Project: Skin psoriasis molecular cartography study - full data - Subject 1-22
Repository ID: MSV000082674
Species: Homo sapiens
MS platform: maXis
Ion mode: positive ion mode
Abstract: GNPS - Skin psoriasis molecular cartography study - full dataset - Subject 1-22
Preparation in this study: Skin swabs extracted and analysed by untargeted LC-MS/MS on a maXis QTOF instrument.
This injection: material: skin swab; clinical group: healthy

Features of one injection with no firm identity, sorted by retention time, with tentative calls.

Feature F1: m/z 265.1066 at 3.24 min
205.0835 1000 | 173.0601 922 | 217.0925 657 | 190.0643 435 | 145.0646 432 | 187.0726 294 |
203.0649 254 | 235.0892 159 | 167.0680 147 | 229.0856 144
The ion is C14H17O5+. This scan alone may not settle the call.

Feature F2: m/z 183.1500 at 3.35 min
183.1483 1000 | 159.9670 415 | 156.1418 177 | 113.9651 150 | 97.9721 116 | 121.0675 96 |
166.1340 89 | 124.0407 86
Reads as inorganic or metal-containing ion.

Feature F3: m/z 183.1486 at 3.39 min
183.1486 1000 precursor | 156.1392 518 C9H18NO+ (loss of HCN) | 161.9768 86 | 179.9580 82 | 97.9676 65 | 157.1479 63 |
161.0976 52
Tentative composition C10H19N2O+.

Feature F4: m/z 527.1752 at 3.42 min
181.0500 1000 C9H9O4+ | 185.0817 308 C9H13O4+ | 343.1032 164 C15H19O9+ | 182.0555 145 | 199.0630 49 | 109.0249 37 |
155.0701 36 | 153.0559 35 | 269.0887 33 | 275.0908 32
Tentatively COc1cc(C(=O)OCC2OC(Oc3cc(OC)c(OC)c(OC)c3)C(O)C(O)C2O)cc(OC)c1O or a related isomer (C24H30O13, [M+H]+). Class: Tannins.
Candidates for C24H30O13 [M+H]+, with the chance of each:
- COc1cc(C(=O)OCC2OC(Oc3cc(OC)c(OC)c(OC)c3)C(O)C(O)C2O)cc(OC)c1O 12%
- COc1cc(OC)c(OC2OC(COC(=O)c3cc(OC)c(O)c(OC)c3)C(O)C(O)C2O)c(OC)c1 (in silico) 4%
- none of these 84%

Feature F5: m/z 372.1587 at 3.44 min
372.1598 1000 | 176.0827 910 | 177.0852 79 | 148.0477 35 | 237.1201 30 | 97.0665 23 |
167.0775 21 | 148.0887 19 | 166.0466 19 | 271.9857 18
Tentatively Trazodone, O=c1n(CCCN2CCN(c3cccc(Cl)c3)CC2)nc2ccccn12 (C19H22ClN5O, [M+H]+). This scan alone may not settle the call.
Candidates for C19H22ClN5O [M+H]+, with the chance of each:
- Trazodone, O=c1n(CCCN2CCN(c3cccc(Cl)c3)CC2)nc2ccccn12 66%
- O=c1n(CCCN2CCN(c3ccc(Cl)cc3)CC2)nc2ccccn12 8%
- none of these 26%

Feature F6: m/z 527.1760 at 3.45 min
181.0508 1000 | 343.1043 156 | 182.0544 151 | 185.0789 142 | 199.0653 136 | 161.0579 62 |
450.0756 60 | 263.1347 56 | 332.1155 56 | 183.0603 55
The ion is C24H31O13+. This scan alone may not settle the call.

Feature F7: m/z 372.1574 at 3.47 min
372.1587 1000 precursor | 176.0827 486 | 177.0819 79 | 148.0887 24 C7H15ClN+ | 335.1818 23 | 313.1299 19 |
239.1147 14 | 226.0708 13 | 237.1164 13 | 229.1163 13
Tentatively Trazodone, O=c1n(CCCN2CCN(c3cccc(Cl)c3)CC2)nc2ccccn12 (C19H22ClN5O, [M+H]+). This scan alone may not settle the call.
Candidates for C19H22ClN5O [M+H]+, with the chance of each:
- Trazodone, O=c1n(CCCN2CCN(c3cccc(Cl)c3)CC2)nc2ccccn12 66%
- O=c1n(CCCN2CCN(c3ccc(Cl)cc3)CC2)nc2ccccn12 8%
- none of these 26%

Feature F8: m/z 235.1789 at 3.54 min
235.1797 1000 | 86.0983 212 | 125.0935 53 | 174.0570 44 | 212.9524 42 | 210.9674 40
Tentative composition C14H23N2O+.
